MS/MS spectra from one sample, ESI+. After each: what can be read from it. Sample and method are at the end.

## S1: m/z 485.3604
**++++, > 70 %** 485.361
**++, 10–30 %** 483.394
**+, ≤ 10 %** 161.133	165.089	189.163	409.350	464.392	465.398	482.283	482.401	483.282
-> Best ion formula, uncertain: C29H50NaO4+. This ion alone may not settle the call. Retention time: 8.2 min.

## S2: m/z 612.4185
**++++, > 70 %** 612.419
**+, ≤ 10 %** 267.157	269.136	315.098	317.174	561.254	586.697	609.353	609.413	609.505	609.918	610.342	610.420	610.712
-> No confident match or formula. Retention time: 8.3 min.

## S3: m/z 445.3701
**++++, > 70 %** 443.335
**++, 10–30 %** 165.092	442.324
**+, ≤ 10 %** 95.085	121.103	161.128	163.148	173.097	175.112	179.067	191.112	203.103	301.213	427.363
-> By mass alone: 165.092 C10H13O2+, 95.085 C7H11+. Retention time: 8.3 min.

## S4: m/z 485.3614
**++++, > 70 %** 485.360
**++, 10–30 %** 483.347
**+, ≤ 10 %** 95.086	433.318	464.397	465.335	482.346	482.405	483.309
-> Best ion formula, uncertain: C29H50NaO4+. This ion alone may not settle the call. Retention time: 8.3 min.

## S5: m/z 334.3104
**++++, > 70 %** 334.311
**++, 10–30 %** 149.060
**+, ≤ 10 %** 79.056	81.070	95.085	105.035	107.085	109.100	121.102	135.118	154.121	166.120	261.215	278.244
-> Best ion formula, uncertain: C22H40NO+. Retention time: 8.5 min.

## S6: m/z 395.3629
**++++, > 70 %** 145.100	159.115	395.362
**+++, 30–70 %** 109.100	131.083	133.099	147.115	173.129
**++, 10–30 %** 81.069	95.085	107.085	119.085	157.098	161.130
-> By mass alone: 119.085 C9H11+, 81.069 C6H9+. Retention time: 9.2 min.

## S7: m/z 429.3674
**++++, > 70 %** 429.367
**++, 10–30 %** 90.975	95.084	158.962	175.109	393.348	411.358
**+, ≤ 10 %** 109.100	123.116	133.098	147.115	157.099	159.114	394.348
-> Mass differences fit H2O to 411.358, 2 H2O to 393.348. Retention time: 9.4 min.

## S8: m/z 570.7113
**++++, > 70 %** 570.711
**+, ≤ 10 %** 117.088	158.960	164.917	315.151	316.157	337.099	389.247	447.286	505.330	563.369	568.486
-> Likely inorganic or metal-containing ion. A better scan would help confirm this. (p = 0.64). Retention time: 10.0 min.

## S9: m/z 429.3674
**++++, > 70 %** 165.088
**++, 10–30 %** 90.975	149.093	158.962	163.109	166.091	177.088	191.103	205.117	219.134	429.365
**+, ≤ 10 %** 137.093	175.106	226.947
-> Formula candidates: C24H49N2O4+, score 0.23. Retention time: 10.1 min.

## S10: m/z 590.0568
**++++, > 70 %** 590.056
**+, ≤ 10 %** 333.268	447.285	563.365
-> Likely inorganic or metal-containing ion. A better scan would help confirm this. (p = 0.72). Retention time: 10.3 min.

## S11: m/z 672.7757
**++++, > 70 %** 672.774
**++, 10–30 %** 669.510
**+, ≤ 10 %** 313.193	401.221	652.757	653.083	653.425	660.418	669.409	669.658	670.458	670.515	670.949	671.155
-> Likely inorganic or metal-containing ion. A better scan would help confirm this. (p = 0.76). Retention time: 10.4 min.

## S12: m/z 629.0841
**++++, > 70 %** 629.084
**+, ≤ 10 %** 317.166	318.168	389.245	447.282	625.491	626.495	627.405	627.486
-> Likely inorganic or metal-containing ion. A better scan would help confirm this. (p = 0.70). Retention time: 10.7 min.

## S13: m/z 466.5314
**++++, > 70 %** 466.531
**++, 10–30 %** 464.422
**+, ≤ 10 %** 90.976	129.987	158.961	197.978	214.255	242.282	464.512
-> Likely inorganic or metal-containing ion. A better scan would help confirm this. (p = 0.54). Retention time: 11.1 min.

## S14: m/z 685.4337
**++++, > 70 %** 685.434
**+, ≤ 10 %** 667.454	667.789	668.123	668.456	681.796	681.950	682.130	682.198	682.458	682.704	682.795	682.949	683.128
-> Composition C42H63NaO4P+; not identified further. This ion alone may not settle the call. Retention time: 11.3 min.

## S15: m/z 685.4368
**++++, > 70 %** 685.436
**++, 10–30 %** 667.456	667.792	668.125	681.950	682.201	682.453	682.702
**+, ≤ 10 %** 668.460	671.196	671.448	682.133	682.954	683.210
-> Best ion formula, uncertain: C42H63NaO4P+. This ion alone may not settle the call. Much of the strong signal is not assigned to this ion. Retention time: 11.4 min.

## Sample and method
Species: Homo sapiens
Instrument: impact
Study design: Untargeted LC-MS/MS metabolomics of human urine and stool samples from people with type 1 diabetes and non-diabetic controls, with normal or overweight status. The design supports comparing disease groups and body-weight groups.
Sample metadata: method: C18 RP-UHPLC, positive mode, Bruker Maxis Impact; material: Urine
Title: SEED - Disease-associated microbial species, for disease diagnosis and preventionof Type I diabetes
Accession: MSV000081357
